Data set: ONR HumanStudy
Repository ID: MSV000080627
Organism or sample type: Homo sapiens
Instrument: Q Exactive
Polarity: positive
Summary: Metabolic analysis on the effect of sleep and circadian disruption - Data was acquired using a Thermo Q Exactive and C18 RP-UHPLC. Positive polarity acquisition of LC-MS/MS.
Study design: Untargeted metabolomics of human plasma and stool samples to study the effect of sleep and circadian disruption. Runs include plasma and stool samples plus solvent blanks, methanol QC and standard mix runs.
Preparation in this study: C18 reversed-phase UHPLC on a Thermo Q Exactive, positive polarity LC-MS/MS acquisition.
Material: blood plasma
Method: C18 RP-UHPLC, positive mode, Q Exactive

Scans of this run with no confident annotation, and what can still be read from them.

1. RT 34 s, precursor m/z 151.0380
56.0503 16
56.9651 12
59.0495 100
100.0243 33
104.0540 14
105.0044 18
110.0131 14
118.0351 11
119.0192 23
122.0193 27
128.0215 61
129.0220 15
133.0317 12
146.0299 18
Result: Tentative composition C8H7O3+. A better scan would help confirm this. Much of the strong signal is not assigned to this ion.

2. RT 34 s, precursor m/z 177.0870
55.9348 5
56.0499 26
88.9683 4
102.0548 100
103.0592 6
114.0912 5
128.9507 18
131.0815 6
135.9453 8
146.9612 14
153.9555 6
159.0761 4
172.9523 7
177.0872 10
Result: Tentatively Ethylenediaminediacetic acid, O=C(O)CNCCNCC(=O)O (C6H12N2O4, [M+H]+). Likely class: Carboxylic acids and derivatives.
Structure candidates for C6H12N2O4 [M+H]+, most likely first: Ethylenediaminediacetic acid, O=C(O)CNCCNCC(=O)O, p=69% | 2-amino-4-(2-aminoacetyl)oxybutanoic acid, NCC(=O)OCCC(N)C(=O)O, p=5% | something else, p=26%
Peaks: 56.0499 C3H6N+ | 102.0548 C4H8NO2+ | 131.0815 C5H11N2O2+ | 177.0872 C6H13N2O4+ precursor

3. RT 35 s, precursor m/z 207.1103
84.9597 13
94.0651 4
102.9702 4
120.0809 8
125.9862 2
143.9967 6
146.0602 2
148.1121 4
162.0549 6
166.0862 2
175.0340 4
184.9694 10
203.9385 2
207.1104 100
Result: Tentative composition C9H16N2NaO2+. This ion alone may not settle the call.

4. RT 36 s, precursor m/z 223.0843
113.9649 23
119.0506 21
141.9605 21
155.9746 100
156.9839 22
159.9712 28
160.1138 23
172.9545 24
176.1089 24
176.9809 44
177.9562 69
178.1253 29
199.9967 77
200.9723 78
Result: No formula scored well. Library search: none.

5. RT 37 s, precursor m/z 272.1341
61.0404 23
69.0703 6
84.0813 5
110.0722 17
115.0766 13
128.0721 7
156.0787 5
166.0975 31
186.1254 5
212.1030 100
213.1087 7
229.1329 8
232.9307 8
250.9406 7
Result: Tentative composition C10H18N5O4+.
Peaks: 69.0703 C5H9+ | 84.0813 C5H10N+ | 166.0975 C8H12N3O+ | 212.1030 C9H14N3O3+

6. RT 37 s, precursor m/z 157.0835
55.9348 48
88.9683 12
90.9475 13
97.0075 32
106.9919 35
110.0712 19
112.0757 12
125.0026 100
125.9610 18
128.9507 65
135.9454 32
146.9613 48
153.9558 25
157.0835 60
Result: Tentative composition C6H14NaO3+. This spectrum alone may not be enough to confirm it. Much of the strong signal is not assigned to this ion.

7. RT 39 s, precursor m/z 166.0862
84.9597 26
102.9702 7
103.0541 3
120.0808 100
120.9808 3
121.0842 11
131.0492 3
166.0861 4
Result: Likely Phenylalanine, NC(Cc1ccccc1)C(=O)O (C9H11NO2, [M+H]+).
Structure candidates for C9H11NO2 [M+H]+, most likely first: Phenylalanine, NC(Cc1ccccc1)C(=O)O, p=83% | something else, p=17%
Peaks: 120.0808 C8H10N+ phenylalanine immonium | 166.0861 C9H12NO2+ precursor

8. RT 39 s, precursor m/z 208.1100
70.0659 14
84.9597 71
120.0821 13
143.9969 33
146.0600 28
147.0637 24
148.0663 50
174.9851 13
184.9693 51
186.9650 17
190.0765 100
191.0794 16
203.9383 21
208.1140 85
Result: By mass alone: 70.0659 C4H8N+. No formula scored well. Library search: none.
